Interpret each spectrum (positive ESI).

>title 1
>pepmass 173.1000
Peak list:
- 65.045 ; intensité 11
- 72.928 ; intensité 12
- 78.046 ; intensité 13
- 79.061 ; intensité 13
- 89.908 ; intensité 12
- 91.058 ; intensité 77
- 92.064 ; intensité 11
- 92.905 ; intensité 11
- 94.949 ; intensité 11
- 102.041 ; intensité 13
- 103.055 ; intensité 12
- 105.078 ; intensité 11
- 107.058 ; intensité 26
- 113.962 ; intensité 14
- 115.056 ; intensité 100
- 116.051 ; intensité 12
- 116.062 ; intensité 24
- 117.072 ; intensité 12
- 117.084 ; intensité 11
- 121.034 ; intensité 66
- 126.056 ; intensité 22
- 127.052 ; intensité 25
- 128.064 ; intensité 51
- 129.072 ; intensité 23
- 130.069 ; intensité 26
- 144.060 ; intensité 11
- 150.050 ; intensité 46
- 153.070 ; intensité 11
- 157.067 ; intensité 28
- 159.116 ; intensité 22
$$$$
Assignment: Not annotated. Retention 183 s.

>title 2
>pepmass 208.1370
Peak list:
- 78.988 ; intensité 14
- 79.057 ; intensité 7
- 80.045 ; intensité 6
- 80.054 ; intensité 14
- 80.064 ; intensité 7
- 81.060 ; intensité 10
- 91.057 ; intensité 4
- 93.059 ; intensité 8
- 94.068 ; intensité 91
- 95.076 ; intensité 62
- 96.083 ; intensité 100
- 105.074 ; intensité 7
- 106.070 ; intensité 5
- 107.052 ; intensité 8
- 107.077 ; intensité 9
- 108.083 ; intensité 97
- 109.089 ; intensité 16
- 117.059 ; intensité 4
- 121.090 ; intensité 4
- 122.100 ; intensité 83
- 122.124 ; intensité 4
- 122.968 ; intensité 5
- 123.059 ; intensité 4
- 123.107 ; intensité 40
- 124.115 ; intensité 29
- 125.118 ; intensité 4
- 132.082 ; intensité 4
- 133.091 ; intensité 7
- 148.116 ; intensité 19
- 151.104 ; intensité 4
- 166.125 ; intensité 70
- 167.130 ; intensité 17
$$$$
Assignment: Losses from the precursor: C2H2O to 166.125, C2H4O2 to 148.116. Retention 119 s.

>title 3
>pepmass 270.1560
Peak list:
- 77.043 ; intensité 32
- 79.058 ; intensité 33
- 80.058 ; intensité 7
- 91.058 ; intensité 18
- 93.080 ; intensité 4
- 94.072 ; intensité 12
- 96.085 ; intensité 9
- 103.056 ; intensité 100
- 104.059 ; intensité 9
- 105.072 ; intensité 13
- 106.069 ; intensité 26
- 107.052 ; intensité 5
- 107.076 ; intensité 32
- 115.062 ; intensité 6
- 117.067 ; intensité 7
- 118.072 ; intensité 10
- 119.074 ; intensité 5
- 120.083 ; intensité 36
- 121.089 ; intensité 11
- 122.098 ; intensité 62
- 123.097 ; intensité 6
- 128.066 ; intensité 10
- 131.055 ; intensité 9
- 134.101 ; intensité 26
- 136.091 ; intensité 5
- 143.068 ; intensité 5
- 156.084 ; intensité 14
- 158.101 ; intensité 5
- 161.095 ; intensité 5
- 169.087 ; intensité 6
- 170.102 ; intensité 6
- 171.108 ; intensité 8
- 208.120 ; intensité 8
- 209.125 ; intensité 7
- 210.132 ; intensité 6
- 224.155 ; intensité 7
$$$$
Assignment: Small ions: 117.067 C4H9N2O2+. Retention 306 s.

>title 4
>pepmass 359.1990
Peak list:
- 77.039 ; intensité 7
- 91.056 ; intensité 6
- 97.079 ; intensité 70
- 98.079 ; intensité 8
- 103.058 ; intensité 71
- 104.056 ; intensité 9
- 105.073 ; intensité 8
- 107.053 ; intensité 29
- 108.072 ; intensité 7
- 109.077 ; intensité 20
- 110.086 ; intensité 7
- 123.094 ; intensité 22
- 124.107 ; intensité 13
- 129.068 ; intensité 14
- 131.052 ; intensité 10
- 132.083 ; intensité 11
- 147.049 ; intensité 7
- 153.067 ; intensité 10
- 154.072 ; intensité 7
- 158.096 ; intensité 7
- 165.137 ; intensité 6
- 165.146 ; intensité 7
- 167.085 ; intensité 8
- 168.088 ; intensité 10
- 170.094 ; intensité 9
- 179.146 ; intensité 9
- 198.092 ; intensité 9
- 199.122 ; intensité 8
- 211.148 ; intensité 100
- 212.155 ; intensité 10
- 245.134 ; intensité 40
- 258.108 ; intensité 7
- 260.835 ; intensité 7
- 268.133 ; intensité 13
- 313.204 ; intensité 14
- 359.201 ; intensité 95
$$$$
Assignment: Small ions: 153.067 C7H9N2O2+, 109.077 C6H9N2+, 77.039 C6H5+. Retention 116 s.

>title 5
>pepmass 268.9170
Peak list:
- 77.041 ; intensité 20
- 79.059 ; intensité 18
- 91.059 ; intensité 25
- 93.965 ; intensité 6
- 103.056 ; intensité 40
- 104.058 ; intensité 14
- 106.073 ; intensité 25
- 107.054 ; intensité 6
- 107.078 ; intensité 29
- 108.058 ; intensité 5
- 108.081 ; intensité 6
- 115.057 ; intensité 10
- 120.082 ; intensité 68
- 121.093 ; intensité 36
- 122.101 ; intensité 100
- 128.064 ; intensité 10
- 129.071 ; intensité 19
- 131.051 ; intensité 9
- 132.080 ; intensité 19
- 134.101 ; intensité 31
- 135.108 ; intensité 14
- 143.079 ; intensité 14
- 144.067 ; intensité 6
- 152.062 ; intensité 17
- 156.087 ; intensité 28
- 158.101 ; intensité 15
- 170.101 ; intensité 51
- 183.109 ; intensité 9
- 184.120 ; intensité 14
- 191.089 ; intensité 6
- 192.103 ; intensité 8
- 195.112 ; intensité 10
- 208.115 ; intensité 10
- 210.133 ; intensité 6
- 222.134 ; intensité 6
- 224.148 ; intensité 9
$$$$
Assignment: No confident match or formula. Retention 303 s.

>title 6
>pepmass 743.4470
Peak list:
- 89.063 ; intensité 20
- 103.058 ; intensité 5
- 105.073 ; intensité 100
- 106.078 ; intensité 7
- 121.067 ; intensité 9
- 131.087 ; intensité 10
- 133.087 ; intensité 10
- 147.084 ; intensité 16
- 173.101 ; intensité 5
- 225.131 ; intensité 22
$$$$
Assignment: Small ions: 133.087 C6H13O3+, 131.087 C10H11+. Retention 351 s.

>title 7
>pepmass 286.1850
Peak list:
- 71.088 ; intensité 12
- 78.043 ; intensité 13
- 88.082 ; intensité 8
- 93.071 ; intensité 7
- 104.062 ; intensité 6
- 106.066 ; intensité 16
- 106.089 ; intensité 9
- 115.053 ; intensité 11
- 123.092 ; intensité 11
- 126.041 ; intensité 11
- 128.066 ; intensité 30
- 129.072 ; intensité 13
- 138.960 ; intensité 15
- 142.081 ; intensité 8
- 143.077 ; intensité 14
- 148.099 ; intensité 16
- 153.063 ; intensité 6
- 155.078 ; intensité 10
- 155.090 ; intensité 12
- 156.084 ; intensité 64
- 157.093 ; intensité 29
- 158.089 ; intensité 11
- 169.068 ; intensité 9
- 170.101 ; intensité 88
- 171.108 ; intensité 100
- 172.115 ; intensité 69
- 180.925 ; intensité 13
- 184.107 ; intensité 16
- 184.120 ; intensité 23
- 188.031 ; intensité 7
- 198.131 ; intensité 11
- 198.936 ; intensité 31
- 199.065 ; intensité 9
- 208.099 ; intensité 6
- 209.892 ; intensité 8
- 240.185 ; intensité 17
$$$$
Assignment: Small ions: 93.071 C7H9+. Retention 279 s.

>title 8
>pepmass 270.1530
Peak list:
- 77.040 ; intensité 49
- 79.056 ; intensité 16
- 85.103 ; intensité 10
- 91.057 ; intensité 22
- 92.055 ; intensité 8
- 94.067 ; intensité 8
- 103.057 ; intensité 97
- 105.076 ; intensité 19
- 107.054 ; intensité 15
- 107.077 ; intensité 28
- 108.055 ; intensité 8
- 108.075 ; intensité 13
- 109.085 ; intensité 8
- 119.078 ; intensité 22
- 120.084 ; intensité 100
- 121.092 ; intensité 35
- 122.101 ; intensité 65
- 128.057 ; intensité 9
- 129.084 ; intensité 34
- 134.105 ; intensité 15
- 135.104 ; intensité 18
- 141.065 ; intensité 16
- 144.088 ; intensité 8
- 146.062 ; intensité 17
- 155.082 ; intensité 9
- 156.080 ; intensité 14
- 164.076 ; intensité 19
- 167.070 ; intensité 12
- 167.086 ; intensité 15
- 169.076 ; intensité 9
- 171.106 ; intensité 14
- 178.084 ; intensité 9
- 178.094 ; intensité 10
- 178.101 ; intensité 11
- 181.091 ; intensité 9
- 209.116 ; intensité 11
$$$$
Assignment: Unassigned. Retention 309 s.

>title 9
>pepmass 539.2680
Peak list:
- 91.060 ; intensité 5
- 157.108 ; intensité 5
- 185.090 ; intensité 5
- 231.138 ; intensité 10
- 377.213 ; intensité 11 C25H29O3+
- 421.241 ; intensité 100 C27H33O4+
- 422.247 ; intensité 23
- 423.250 ; intensité 7
$$$$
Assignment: Best ion formula, uncertain: C31H39O8+. (p = 0.53). Retention 190 s.

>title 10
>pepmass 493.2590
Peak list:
- 80.059 ; intensité 5
- 91.056 ; intensité 5 C7H7+
- 112.085 ; intensité 10
- 117.074 ; intensité 11
- 119.089 ; intensité 5
- 121.061 ; intensité 8
- 124.078 ; intensité 16
- 131.084 ; intensité 12
- 135.085 ; intensité 7
- 145.114 ; intensité 7
- 147.081 ; intensité 5 C10H11O+
- 181.110 ; intensité 10
- 212.087 ; intensité 4
- 212.242 ; intensité 26
- 216.125 ; intensité 5
- 217.122 ; intensité 25 C12H18NaO2+
- 224.239 ; intensité 16
- 236.232 ; intensité 5
- 241.098 ; intensité 8
- 246.134 ; intensité 9
- 248.249 ; intensité 7
- 266.245 ; intensité 26
- 268.267 ; intensité 13
- 282.206 ; intensité 6
- 284.272 ; intensité 8
- 327.306 ; intensité 20
- 334.228 ; intensité 5
- 360.200 ; intensité 5
- 363.209 ; intensité 20
- 365.242 ; intensité 5
- 389.212 ; intensité 10 C24H30NaO3+
- 394.417 ; intensité 6
- 397.821 ; intensité 6
- 407.221 ; intensité 100 C24H32NaO4+ loss of C4H6O2
- 408.231 ; intensité 31
- 409.224 ; intensité 5
$$$$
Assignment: Best ion formula, uncertain: C28H38NaO6+. (p = 0.68). Retention 270 s.

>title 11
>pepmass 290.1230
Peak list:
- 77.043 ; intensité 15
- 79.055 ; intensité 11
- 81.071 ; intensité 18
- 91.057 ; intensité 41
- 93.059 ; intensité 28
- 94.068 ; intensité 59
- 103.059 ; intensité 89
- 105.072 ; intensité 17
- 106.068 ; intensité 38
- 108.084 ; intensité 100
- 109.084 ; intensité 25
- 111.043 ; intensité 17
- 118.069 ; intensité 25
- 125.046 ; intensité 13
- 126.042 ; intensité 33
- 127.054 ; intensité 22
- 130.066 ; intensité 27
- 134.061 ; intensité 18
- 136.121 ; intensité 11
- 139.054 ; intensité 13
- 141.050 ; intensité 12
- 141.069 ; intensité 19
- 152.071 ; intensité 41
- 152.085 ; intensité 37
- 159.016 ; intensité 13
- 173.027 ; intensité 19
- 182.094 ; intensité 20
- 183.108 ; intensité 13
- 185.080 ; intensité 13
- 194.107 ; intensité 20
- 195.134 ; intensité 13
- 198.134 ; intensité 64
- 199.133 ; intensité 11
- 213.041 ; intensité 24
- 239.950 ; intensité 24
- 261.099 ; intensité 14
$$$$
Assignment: Small ions: 130.066 C9H8N+, 81.071 C6H9+, 79.055 C6H7+. Commonly read as 130.066 (indole methylene), though other structures fit. Retention 246 s.

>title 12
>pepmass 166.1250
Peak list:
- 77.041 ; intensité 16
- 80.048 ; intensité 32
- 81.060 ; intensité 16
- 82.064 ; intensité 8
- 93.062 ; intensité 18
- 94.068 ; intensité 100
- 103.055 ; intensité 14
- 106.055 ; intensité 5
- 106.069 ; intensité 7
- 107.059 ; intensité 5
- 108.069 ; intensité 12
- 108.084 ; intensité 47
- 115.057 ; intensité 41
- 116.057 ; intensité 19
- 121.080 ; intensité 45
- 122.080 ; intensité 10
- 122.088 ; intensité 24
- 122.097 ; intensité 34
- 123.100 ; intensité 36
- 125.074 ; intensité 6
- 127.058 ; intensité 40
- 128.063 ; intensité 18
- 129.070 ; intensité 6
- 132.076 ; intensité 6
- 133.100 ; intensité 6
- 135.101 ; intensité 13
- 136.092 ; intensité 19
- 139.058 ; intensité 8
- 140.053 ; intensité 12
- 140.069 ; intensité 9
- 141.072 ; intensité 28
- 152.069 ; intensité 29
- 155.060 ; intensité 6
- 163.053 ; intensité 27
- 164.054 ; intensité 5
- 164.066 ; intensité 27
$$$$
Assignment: Small ions: 122.097 C8H12N+. Retention 135 s.

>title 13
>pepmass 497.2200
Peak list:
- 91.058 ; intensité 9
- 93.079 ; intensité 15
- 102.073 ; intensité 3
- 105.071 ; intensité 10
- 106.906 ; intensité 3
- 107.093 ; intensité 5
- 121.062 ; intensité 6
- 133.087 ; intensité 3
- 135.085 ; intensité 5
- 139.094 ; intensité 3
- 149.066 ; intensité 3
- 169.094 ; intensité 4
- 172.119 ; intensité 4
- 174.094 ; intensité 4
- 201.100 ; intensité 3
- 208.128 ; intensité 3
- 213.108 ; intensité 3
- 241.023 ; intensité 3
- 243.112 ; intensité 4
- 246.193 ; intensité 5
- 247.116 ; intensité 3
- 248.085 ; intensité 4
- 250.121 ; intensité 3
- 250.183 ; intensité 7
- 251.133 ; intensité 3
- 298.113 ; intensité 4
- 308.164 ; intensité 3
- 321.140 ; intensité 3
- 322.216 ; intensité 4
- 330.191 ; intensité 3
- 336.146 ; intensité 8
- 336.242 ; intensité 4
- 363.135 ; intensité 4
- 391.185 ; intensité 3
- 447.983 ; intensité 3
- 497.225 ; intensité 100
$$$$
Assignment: Small ions: 133.087 C6H13O3+, 105.071 C8H9+. Commonly read as 133.087 (polyethylene glycol unit), though other structures fit. Retention 180 s.

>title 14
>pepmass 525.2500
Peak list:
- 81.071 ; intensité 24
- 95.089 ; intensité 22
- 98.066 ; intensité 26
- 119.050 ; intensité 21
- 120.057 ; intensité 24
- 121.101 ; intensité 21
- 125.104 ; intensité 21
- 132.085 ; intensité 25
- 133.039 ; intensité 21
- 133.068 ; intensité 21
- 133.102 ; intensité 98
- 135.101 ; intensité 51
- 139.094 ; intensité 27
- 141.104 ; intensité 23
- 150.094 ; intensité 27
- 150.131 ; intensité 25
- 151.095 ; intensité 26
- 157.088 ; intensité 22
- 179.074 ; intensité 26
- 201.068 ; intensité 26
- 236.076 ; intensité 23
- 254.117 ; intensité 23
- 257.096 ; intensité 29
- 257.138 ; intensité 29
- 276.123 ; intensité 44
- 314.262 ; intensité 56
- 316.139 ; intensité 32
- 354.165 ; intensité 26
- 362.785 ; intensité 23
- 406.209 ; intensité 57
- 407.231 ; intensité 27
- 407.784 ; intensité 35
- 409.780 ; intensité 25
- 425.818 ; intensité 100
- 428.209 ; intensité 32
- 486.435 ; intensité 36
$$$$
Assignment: Small ions: 141.104 C7H13N2O+, 133.102 C10H13+, 120.057 C6H6N3+, 81.071 C6H9+. Retention 265 s.

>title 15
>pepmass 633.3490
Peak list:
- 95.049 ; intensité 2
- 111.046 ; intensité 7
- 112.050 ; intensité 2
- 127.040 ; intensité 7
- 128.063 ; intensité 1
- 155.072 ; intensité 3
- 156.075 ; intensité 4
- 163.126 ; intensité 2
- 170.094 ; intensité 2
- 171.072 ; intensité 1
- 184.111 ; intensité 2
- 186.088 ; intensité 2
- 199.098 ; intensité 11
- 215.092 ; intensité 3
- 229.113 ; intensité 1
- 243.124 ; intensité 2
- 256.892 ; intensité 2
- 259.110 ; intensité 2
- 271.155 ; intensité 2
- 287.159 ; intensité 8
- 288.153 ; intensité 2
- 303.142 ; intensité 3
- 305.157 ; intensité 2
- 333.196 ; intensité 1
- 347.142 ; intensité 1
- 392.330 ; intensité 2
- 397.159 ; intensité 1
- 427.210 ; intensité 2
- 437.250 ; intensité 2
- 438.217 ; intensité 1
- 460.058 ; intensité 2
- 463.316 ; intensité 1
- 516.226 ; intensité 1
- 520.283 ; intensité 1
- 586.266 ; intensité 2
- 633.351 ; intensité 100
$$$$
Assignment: Small ions: 170.094 C7H12N3O2+, 127.040 C6H7O3+. Retention 358 s.

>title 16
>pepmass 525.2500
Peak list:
- 91.058 ; intensité 8
- 129.075 ; intensité 4
- 133.100 ; intensité 4
- 145.104 ; intensité 5
- 159.120 ; intensité 7
- 213.089 ; intensité 7
- 217.124 ; intensité 5 C14H17O2+
- 237.064 ; intensité 8
- 241.085 ; intensité 11 C13H14NaO3+
- 407.225 ; intensité 100 C26H31O4+
- 408.227 ; intensité 23
$$$$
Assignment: Best ion formula, uncertain: C28H38NaO8+. This scan alone may not settle the call. (p = 0.89). Retention 211 s.

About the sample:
Sample origin: Bacillus velezensis
Acquired on: Xevo G2 Q-Tof
Preparation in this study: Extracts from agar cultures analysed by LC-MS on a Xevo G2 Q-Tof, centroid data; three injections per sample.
This injection: medium: LB; treatment: monoculture (no co-culture partner)
Study: Cocultivos B. velezensis contra patogenos B. glumae, G. graminis y R. solani
Accession: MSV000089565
